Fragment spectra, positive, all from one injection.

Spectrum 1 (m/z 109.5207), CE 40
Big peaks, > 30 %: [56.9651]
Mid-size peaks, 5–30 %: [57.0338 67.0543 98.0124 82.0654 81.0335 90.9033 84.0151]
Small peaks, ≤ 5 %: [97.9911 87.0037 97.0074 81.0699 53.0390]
Formula: undetermined. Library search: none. Retention 70 s.

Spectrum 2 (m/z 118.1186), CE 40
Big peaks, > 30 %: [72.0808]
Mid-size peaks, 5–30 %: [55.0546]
Formula: undetermined. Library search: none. Retention 70 s.

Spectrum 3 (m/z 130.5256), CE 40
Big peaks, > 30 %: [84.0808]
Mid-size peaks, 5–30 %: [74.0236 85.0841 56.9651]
Formula: undetermined. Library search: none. The spectrum may be mixed. Retention 73 s.

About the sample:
Organism or sample type: Canis lupus familiaris
MS platform: Thermo Q Exactive Orbitrap
Material: serum
Run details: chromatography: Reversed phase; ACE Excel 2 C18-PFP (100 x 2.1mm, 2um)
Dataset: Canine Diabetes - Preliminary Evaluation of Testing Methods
